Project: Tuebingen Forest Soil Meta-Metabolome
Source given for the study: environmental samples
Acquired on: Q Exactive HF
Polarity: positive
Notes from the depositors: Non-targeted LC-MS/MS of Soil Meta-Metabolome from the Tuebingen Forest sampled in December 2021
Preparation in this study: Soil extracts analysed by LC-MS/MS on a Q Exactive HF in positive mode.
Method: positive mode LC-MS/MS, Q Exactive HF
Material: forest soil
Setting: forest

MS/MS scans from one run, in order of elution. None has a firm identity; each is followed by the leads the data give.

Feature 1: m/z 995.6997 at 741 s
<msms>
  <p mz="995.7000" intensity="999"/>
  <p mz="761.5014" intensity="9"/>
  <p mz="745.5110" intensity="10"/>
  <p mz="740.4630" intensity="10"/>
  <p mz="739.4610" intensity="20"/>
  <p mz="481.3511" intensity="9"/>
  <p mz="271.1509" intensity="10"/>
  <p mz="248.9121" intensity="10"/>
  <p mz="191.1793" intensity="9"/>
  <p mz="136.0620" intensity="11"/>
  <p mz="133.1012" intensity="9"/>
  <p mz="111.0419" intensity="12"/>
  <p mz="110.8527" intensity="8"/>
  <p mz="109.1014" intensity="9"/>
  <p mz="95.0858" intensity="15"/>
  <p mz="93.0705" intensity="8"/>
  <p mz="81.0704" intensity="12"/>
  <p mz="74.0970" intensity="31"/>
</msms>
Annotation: Small ions: 109.1014 C8H13+, 95.0858 C7H11+, 93.0705 C7H9+, 81.0704 C6H9+. No formula scored well. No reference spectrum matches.

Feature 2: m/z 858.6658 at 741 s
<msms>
  <p mz="284.2664" intensity="212"/>
  <p mz="283.2629" intensity="999" annotation="C18H35O2+"/>
  <p mz="277.2162" intensity="42" annotation="C18H29O2+"/>
  <p mz="233.1900" intensity="51" annotation="C16H25O+"/>
  <p mz="121.0650" intensity="46" annotation="C8H9O+"/>
  <p mz="89.0602" intensity="48"/>
  <p mz="71.0862" intensity="146" annotation="C5H11+"/>
</msms>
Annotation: Likely CCCCCCCCCCCCCCCC(=O)OCCOCCOCCOCCOCCOCCOCCOCCOCCOc1ccc(CCCCCCCC)cc1 or a close isomer (C48H88O11, [M+NH4]+). Confidence 0.72.
Chance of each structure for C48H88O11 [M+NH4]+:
CCCCCCCCCCCCCCCC(=O)OCCOCCOCCOCCOCCOCCOCCOCCOCCOc1ccc(CCCCCCCC)cc1 0.72
other 0.28

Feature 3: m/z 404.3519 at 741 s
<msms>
  <p mz="404.3516" intensity="999" annotation="precursor"/>
  <p mz="110.0603" intensity="124" annotation="C6H8NO+"/>
  <p mz="93.0579" intensity="22"/>
  <p mz="93.0531" intensity="25"/>
  <p mz="92.0499" intensity="480" annotation="C6H6N+"/>
</msms>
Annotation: [M+H]+ of C26H45NO2; a weak lead is pyridin-3-ylmethyl icosanoate, CCCCCCCCCCCCCCCCCCCC(=O)OCc1cccnc1 or something close to it. Confidence 0.51.
Chance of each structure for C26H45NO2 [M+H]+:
pyridin-3-ylmethyl icosanoate, CCCCCCCCCCCCCCCCCCCC(=O)OCc1cccnc1 0.28
other 0.72

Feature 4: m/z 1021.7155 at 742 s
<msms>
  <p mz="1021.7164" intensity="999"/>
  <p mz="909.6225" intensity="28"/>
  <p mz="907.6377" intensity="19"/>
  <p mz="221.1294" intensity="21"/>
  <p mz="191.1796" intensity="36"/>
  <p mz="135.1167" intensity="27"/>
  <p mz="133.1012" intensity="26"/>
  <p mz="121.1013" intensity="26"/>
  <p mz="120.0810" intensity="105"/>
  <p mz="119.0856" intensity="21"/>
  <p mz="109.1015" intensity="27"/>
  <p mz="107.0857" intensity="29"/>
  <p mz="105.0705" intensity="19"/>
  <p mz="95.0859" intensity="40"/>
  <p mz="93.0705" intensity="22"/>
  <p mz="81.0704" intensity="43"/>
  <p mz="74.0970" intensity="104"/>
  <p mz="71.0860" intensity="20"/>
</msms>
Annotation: Small ions: 120.0810 C8H10N+, 119.0856 C9H11+, 109.1015 C8H13+, 107.0857 C8H11+, 105.0705 C8H9+, 95.0859 C7H11+, 81.0704 C6H9+, 71.0860 C5H11+. Commonly read as 120.0810 (phenylalanine immonium), though other structures fit. No formula scored well. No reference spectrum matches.

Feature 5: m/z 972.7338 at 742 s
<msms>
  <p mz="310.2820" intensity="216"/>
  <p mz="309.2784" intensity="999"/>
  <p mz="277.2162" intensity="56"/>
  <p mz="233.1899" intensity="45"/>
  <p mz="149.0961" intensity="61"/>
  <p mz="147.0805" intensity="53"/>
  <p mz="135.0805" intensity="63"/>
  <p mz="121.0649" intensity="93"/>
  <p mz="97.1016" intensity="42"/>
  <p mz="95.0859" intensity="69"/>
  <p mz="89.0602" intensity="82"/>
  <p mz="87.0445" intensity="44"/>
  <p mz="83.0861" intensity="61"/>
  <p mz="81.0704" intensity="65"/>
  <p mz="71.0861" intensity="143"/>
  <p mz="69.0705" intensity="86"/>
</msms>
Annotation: Small ions: 149.0961 C10H13O+, 135.0805 C9H11O+, 121.0649 C8H9O+, 95.0859 C7H11+, 89.0602 C4H9O2+, 83.0861 C6H11+, 81.0704 C6H9+. No formula scored well. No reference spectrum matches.

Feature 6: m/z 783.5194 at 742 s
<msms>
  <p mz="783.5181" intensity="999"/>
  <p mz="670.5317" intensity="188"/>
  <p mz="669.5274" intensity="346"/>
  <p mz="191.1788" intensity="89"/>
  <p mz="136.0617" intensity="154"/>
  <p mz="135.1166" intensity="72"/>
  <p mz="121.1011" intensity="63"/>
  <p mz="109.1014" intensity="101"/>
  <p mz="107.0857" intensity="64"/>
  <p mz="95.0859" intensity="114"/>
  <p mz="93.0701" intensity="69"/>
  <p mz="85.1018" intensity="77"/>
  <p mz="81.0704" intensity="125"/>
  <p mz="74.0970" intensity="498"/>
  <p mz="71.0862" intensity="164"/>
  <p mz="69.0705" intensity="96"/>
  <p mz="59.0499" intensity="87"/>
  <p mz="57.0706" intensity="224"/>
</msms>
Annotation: Small ions: 109.1014 C8H13+, 107.0857 C8H11+, 95.0859 C7H11+, 93.0701 C7H9+, 85.1018 C6H13+, 81.0704 C6H9+. No formula scored well. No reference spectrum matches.

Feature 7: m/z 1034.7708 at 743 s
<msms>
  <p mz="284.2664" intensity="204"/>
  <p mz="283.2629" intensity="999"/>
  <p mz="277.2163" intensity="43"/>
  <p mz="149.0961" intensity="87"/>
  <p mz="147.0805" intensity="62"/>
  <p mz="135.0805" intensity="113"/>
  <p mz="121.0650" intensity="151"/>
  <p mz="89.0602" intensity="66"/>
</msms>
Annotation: Small ions: 149.0961 C10H13O+, 135.0805 C9H11O+, 121.0650 C8H9O+, 89.0602 C4H9O2+. No formula scored well. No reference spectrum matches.

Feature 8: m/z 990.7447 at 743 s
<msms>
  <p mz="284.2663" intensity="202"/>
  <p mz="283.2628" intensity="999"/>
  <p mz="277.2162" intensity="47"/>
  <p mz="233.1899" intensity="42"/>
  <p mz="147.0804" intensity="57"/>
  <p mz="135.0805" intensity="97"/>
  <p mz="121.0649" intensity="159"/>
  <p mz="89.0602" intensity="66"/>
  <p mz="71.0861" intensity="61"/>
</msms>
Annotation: Small ions: 135.0805 C9H11O+, 121.0649 C8H9O+, 89.0602 C4H9O2+. No formula scored well. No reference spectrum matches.

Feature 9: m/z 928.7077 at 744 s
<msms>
  <p mz="310.2821" intensity="221"/>
  <p mz="309.2784" intensity="999" annotation="C20H37O2+"/>
  <p mz="277.2164" intensity="60" annotation="C18H29O2+"/>
  <p mz="233.1900" intensity="58" annotation="C16H25O+"/>
  <p mz="149.0961" intensity="55" annotation="C10H13O+"/>
  <p mz="147.0804" intensity="53" annotation="C10H11O+"/>
  <p mz="135.0805" intensity="44" annotation="C9H11O+"/>
  <p mz="121.0650" intensity="85" annotation="C8H9O+"/>
  <p mz="109.1015" intensity="46" annotation="C8H13+"/>
  <p mz="97.1017" intensity="52" annotation="C7H13+"/>
  <p mz="95.0860" intensity="75" annotation="C7H11+"/>
  <p mz="89.0602" intensity="82"/>
  <p mz="83.0861" intensity="84" annotation="C6H11+"/>
  <p mz="81.0704" intensity="72" annotation="C6H9+"/>
  <p mz="74.0970" intensity="71" annotation="C4H12N+"/>
  <p mz="71.0862" intensity="196" annotation="C5H11+"/>
  <p mz="69.0705" intensity="119" annotation="C5H9+"/>
  <p mz="67.0549" intensity="49" annotation="C5H7+"/>
</msms>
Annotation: Best ion formula, uncertain: C52H98NO12+. This ion alone may not settle the call. Confidence 0.79.

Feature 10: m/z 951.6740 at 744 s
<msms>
  <p mz="951.6738" intensity="999" annotation="precursor"/>
  <p mz="839.6502" intensity="12"/>
  <p mz="695.4338" intensity="17" annotation="C36H64NaO11+"/>
  <p mz="525.3748" intensity="9"/>
  <p mz="465.3564" intensity="10" annotation="C26H50NaO5+"/>
  <p mz="437.3242" intensity="13" annotation="C24H46NaO5+"/>
  <p mz="271.1522" intensity="9" annotation="C12H24NaO5+"/>
  <p mz="237.9053" intensity="9"/>
  <p mz="191.1792" intensity="11" annotation="C14H23+"/>
  <p mz="121.1012" intensity="10"/>
  <p mz="111.0417" intensity="10" annotation="C4H8NaO2+"/>
  <p mz="109.1015" intensity="10" annotation="C8H13+"/>
  <p mz="105.8496" intensity="27"/>
  <p mz="95.0860" intensity="18" annotation="C7H11+"/>
  <p mz="83.0862" intensity="8" annotation="C6H11+"/>
  <p mz="81.0703" intensity="16" annotation="C6H9+"/>
  <p mz="74.0970" intensity="58"/>
  <p mz="69.0705" intensity="8" annotation="C5H9+"/>
</msms>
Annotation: Likely formula C52H96O13 ([M+Na]+, ion C52H96NaO13+). This ion alone may not settle the call. Confidence 0.82.

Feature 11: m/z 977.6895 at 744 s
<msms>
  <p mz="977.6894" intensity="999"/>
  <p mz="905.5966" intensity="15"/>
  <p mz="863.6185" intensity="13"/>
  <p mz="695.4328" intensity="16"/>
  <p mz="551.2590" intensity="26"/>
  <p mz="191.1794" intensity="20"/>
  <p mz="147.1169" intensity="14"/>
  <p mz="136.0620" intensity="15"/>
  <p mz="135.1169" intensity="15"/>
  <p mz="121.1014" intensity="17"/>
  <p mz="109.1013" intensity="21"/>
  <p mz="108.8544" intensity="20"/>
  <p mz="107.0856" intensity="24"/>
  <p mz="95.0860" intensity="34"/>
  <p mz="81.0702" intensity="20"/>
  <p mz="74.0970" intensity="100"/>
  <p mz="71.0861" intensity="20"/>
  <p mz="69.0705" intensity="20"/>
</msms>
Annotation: Small ions: 109.1013 C8H13+, 107.0856 C8H11+, 95.0860 C7H11+, 81.0702 C6H9+. No formula scored well. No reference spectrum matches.

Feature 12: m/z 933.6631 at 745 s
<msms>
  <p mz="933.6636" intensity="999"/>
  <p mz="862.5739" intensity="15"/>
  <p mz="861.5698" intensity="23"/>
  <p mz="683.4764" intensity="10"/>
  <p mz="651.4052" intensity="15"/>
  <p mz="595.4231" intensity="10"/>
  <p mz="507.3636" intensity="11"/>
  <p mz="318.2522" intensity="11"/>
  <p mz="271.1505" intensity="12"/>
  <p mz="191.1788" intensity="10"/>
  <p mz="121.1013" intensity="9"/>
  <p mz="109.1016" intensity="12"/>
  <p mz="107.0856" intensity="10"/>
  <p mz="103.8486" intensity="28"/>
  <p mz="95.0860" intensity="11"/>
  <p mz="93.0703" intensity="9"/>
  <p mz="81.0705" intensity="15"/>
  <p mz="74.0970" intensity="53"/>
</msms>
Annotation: Small ions: 109.1016 C8H13+, 107.0856 C8H11+, 95.0860 C7H11+, 93.0703 C7H9+. No formula scored well. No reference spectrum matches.

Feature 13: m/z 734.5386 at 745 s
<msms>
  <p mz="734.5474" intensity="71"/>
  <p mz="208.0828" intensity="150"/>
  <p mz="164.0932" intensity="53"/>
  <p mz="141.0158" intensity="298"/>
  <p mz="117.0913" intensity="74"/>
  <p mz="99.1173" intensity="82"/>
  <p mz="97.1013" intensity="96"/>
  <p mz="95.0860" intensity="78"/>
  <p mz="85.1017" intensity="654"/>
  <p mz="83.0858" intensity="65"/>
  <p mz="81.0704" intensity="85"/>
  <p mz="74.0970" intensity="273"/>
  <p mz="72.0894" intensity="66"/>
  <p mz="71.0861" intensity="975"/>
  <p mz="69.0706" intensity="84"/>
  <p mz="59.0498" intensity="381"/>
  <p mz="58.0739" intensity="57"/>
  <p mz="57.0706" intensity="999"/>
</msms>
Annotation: Small ions: 164.0932 C7H10N5+, 117.0913 C6H13O2+, 99.1173 C7H15+, 97.1013 C7H13+, 95.0860 C7H11+, 85.1017 C6H13+, 83.0858 C6H11+, 81.0704 C6H9+, 74.0970 C4H12N+. No formula scored well. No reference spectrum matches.

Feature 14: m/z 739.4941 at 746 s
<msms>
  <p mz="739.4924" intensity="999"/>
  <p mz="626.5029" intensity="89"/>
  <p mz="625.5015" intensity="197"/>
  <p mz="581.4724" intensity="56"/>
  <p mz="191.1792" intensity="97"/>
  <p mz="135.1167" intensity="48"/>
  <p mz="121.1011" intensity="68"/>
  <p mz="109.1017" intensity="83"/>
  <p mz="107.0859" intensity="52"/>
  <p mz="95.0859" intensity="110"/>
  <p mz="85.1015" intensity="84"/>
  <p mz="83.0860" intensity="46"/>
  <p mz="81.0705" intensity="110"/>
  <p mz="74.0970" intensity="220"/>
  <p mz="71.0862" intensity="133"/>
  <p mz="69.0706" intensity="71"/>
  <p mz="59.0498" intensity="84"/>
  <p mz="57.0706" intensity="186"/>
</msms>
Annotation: Small ions: 109.1017 C8H13+, 107.0859 C8H11+, 95.0859 C7H11+, 85.1015 C6H13+, 83.0860 C6H11+. No formula scored well. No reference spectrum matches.

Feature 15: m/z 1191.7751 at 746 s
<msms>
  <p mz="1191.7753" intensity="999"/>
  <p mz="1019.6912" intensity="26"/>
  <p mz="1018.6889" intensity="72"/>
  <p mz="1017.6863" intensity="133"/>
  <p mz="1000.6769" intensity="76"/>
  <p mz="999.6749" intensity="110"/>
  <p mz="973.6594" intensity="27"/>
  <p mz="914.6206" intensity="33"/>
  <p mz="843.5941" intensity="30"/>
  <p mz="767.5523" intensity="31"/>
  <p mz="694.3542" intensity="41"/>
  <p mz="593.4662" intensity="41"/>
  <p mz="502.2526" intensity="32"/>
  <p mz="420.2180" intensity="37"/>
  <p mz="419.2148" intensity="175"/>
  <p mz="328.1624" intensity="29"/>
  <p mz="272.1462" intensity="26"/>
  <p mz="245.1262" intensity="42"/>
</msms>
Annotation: No formula scored well. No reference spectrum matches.
